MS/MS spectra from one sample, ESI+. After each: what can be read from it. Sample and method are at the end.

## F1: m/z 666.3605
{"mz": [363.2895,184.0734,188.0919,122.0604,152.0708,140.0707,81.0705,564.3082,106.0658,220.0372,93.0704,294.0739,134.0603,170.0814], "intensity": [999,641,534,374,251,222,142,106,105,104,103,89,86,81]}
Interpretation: Small ions: 152.0708 C8H10NO2+, 140.0707 C7H10NO2+, 122.0604 C7H8NO+, 106.0658 C7H8N+, 93.0704 C7H9+, 81.0705 C6H9+. Elutes at 15.9 min.

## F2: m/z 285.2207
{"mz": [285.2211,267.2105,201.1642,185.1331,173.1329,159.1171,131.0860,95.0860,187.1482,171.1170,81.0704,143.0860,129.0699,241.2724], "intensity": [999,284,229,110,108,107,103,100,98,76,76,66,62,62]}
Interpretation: Composition C20H29O+; not identified further. Confidence 1.00. Elutes at 14.9 min.
Peak assignments: 81.0704 C6H9+; 95.0860 C7H11+; 129.0699 C10H9+; 131.0860 C10H11+; 143.0860 C11H11+; 159.1171 C12H15+; 171.1170 C13H15+; 173.1329 C13H17+; 185.1331 C14H17+; 187.1482 C14H19+ (C6H10O lost); 201.1642 C15H21+ (C5H8O lost); 285.2211 precursor

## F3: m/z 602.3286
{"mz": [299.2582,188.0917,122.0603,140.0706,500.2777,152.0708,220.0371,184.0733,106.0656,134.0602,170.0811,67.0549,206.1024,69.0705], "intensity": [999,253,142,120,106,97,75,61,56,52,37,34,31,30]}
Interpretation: Small ions: 152.0708 C8H10NO2+, 134.0602 C8H8NO+, 122.0603 C7H8NO+, 106.0656 C7H8N+. Elutes at 15.0 min.

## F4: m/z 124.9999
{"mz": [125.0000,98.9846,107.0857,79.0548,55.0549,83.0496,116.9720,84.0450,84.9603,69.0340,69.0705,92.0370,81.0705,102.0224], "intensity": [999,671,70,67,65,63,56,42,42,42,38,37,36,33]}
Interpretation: Best ion formula, uncertain: C2H6O4P+. Possibly formed in the source. Confidence 0.88. Elutes at 15.3 min.
Peak assignments: 98.9846 H4O4P+ (C2H2 lost); 125.0000 precursor

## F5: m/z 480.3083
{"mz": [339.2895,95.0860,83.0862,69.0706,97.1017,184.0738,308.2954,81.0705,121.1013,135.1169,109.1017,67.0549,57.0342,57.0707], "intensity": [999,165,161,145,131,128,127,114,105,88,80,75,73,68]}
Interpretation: Composition C23H47NO7P+; not identified further. Confidence 1.00. Elutes at 15.4 min.
Peak assignments: 57.0342 C3H5O+; 57.0707 C4H9+; 67.0549 C5H7+; 69.0706 C5H9+; 81.0705 C6H9+; 83.0862 C6H11+; 95.0860 C7H11+; 97.1017 C7H13+; 109.1017 C8H13+; 121.1013 C9H13+; 135.1169 C10H15+; 184.0738 C5H15NO4P+; 308.2954 C20H38NO+

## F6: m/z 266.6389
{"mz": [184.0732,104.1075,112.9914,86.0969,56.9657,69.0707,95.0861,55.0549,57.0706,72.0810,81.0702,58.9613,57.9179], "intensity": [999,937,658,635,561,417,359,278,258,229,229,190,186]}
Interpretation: Small ions: 57.0706 C4H9+, 55.0549 C4H7+. Elutes at 15.3 min.

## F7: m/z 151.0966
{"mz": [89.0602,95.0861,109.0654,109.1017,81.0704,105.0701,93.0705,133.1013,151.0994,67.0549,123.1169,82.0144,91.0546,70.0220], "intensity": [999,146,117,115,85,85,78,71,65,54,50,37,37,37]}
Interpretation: [M+H]+ of C6H14O4, probably Triethylene glycol, OCCOCCOCCO. Likely class: Organooxygen compounds. Confidence 0.77. Elutes at 16.0 min.
Ranked candidates for C6H14O4 [M+H]+: 0.77 Triethylene glycol, OCCOCCOCCO; 0.23 other
Peak assignments: 67.0549 C5H7+ (CH8O4 lost); 89.0602 C4H9O2+ from *CCOCCO

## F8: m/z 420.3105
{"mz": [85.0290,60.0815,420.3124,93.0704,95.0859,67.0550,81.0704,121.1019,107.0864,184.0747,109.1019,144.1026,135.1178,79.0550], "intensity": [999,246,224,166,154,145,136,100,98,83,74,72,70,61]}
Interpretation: Composition C25H42NO4+; not identified further. Likely class: Fatty Acyls. Confidence 1.00. Elutes at 14.8 min.
Peak assignments: 60.0815 C3H10N+; 67.0550 C5H7+; 79.0550 C6H7+; 81.0704 C6H9+; 85.0290 C4H5O2+; 93.0704 C7H9+; 95.0859 C7H11+; 107.0864 C8H11+; 109.1019 C8H13+; 121.1019 C9H13+; 135.1178 C10H15+; 144.1026 C7H14NO2+; 420.3124 precursor

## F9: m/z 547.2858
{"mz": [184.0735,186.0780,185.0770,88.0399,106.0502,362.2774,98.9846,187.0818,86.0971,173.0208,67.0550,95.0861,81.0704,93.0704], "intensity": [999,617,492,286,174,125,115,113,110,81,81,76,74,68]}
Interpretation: Small ions: 106.0502 C3H8NO3+, 95.0861 C7H11+, 93.0704 C7H9+, 88.0399 C3H6NO2+, 86.0971 C5H12N+, 81.0704 C6H9+, 67.0550 C5H7+. Elutes at 15.3 min.

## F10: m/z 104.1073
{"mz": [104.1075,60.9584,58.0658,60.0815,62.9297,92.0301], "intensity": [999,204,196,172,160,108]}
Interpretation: Composition C5H14NO+; not identified further. Elutes at 15.7 min.

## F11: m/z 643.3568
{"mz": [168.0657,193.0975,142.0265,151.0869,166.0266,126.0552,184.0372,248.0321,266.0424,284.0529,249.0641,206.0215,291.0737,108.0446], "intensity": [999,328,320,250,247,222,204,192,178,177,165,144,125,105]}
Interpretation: Small ions: 151.0869 C8H11N2O+, 126.0552 C6H8NO2+, 108.0446 C6H6NO+. Elutes at 14.8 min.

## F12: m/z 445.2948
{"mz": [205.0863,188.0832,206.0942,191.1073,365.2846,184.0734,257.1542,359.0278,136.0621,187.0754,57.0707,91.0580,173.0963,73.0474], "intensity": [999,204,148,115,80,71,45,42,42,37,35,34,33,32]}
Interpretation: Best ion formula, uncertain: C27H41O5+. Confidence 0.87. Elutes at 16.0 min.
Peak assignments: 188.0832 C12H12O2+•; 191.1073 C12H15O2+; 205.0863 C12H13O3+; 206.0942 C12H14O3+•; 257.1542 C17H21O2+; 365.2846 C26H37O+ (CH4O4 lost)

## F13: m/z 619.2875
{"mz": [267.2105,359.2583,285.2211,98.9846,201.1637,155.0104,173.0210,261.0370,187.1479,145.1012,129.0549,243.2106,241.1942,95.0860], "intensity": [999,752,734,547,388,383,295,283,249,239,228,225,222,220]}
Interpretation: Composition C29H48O12P+; not identified further. Confidence 0.99. Elutes at 14.5 min.
Peak assignments: 95.0860 C7H11+; 98.9846 H4O4P+; 129.0549 C6H9O3+; 145.1012 C11H13+; 155.0104 C3H8O5P+; 173.0210 C3H10O6P+; 201.1637 C15H21+; 359.2583 C23H35O3+

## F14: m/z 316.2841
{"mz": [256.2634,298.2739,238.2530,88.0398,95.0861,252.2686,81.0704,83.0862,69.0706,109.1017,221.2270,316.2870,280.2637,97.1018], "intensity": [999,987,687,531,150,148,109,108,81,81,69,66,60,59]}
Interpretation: Composition C18H38NO3+; not identified further. Elutes at 15.0 min.

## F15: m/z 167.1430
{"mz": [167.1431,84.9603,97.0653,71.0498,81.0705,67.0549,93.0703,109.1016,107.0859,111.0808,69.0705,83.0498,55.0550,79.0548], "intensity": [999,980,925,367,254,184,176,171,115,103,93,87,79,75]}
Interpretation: Likely formula C11H18O ([M+H]+, ion C11H19O+). Confidence 0.76. Elutes at 15.1 min.
Ranked candidates for C11H18O [M+H]+: 0.13 undeca-3,5-dien-2-one, CCCCCC=CC=CC(C)=O; 0.07 undeca-1,3,5-trien-1-ol, CCCCCC=CC=CC=CO; 0.80 other
Peak assignments: 55.0550 C4H7+; 67.0549 C5H7+; 69.0705 C5H9+ (C6H10O lost); 71.0498 C4H7O+ (C7H12 lost); 79.0548 C6H7+ (C5H12O lost); 81.0705 C6H9+ (C5H10O lost); 83.0498 C5H7O+ (C6H12 lost); 93.0703 C7H9+ (C4H10O lost); 97.0653 C6H9O+ (C5H10 lost); 107.0859 C8H11+ (C3H8O lost); 109.1016 C8H13+ (C3H6O lost); 111.0808 C7H11O+ (C4H8 lost); 167.1431 precursor

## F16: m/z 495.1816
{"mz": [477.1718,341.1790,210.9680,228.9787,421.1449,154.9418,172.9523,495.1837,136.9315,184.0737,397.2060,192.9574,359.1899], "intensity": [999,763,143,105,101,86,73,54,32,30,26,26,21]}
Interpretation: Formula candidates: C26H32NaO6S+ (score 0.14, explains 85%). Elutes at 14.7 min.

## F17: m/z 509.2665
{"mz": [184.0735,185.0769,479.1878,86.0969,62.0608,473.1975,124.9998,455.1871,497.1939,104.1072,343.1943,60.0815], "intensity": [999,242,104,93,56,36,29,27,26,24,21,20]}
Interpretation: Small ions: 86.0969 C5H12N+, 62.0608 C2H8NO+. Elutes at 15.8 min.

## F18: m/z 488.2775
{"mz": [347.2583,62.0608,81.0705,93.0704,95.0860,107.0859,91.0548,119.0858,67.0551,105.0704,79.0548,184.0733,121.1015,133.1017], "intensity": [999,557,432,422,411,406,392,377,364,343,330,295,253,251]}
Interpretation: Composition C24H43NO7P+; not identified further. Confidence 0.99. Elutes at 14.8 min.
Peak assignments: 62.0608 C2H8NO+; 67.0551 C5H7+; 79.0548 C6H7+; 81.0705 C6H9+; 91.0548 C7H7+; 93.0704 C7H9+; 95.0860 C7H11+; 105.0704 C8H9+; 107.0859 C8H11+; 119.0858 C9H11+; 121.1015 C9H13+; 133.1017 C10H13+; 184.0733 C5H15NO4P+

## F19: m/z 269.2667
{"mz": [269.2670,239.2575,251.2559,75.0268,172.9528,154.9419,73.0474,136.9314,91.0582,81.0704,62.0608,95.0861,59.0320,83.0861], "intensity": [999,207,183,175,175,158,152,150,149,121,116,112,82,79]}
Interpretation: Mass differences fit CH2O to 239.2575. Small ions: 62.0608 C2H8NO+. Elutes at 14.3 min.

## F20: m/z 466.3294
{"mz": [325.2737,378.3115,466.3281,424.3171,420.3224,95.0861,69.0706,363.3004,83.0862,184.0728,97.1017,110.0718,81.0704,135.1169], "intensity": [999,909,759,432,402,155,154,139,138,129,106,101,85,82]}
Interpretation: Small ions: 135.1169 C10H15+, 110.0718 C5H8N3+, 97.1017 C7H13+, 95.0861 C7H11+, 83.0862 C6H11+, 81.0704 C6H9+, 69.0706 C5H9+. Elutes at 15.0 min.

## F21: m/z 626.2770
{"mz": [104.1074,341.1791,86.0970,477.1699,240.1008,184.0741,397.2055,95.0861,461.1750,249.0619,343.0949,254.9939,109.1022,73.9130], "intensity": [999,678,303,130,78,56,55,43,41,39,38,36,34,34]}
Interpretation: Small ions: 104.1074 C5H14NO+, 86.0970 C5H12N+. Possible markers: 104.1074 (choline). Elutes at 14.8 min.

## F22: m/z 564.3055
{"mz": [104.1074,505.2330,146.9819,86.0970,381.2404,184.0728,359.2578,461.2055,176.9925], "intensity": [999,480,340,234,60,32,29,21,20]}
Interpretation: A weak lead: LPC 20:5, C28H48NO7P, [M+Na]+. Confidence 0.51. Elutes at 15.1 min.
Peak assignments: 86.0970 C5H12N+; 104.1074 C5H14NO+; 146.9819 C2H5NaO4P+; 505.2330 C25H39NaO7P+ (C3H9N lost)

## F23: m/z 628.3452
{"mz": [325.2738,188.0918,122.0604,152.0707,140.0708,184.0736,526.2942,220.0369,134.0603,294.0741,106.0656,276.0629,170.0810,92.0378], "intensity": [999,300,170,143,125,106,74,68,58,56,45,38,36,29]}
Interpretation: Likely formula C28H54NO12P ([M+H]+, ion C28H55NO12P+). Elutes at 15.7 min.

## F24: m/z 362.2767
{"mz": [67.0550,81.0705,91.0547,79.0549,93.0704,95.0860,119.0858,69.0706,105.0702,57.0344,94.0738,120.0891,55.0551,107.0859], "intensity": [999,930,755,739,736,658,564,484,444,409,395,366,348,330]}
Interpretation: Small ions: 119.0858 C9H11+, 107.0859 C8H11+, 105.0702 C8H9+, 95.0860 C7H11+, 93.0704 C7H9+, 91.0547 C7H7+, 81.0705 C6H9+, 79.0549 C6H7+, 69.0706 C5H9+, 67.0550 C5H7+. Possible markers: 91.0547 (benzyl or tropylium). Elutes at 15.5 min.

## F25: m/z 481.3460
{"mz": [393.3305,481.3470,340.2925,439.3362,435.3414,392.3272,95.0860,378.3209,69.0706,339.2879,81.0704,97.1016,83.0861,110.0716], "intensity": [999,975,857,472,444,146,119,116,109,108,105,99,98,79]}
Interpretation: Best ion formula, uncertain: C24H51NO6P+. What was isolated is the M+1 isotope of that ion. Elutes at 15.7 min.

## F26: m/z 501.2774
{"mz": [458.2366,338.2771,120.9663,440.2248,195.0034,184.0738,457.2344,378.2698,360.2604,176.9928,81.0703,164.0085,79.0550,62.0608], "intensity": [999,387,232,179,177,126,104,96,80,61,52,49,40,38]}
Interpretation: Composition C23H44NNaO7P+; not identified further. What was isolated is the M+1 isotope of that ion. Elutes at 15.8 min.

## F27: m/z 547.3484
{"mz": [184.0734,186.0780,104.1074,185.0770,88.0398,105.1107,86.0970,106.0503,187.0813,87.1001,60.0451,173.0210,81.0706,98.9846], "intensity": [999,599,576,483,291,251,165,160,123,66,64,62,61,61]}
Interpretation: Small ions: 106.0503 C3H8NO3+, 104.1074 C5H14NO+, 88.0398 C3H6NO2+, 86.0970 C5H12N+, 81.0706 C6H9+, 60.0451 C2H6NO+. Possible markers: 104.1074 (choline). Elutes at 15.6 min.

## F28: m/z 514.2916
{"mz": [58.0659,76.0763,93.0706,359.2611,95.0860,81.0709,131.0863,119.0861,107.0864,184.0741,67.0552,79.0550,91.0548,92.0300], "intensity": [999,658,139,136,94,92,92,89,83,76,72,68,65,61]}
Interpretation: Small ions: 131.0863 C10H11+, 119.0861 C9H11+, 107.0864 C8H11+, 95.0860 C7H11+, 93.0706 C7H9+, 91.0548 C7H7+, 79.0550 C6H7+, 76.0763 C3H10NO+, 58.0659 C3H8N+. Formula candidates: C24H46NNaO7P+ (score 0.19, explains 88%); C26H45NO7P+ (score 0.19, explains 84%). Elutes at 14.9 min.

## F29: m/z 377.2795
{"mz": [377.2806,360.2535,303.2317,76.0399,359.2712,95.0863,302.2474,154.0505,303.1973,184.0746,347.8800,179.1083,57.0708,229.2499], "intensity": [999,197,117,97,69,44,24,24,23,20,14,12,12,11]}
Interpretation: Composition C22H37N2O3+; not identified further. Elutes at 14.3 min.

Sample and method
Sample origin: Caenorhabditis elegans
Mass spectrometer: Q Exactive HF
Sample: method: MS2 acquisition: top5; material: worm body (endo-metabolome); genotype: glo-1 null mutant
Title: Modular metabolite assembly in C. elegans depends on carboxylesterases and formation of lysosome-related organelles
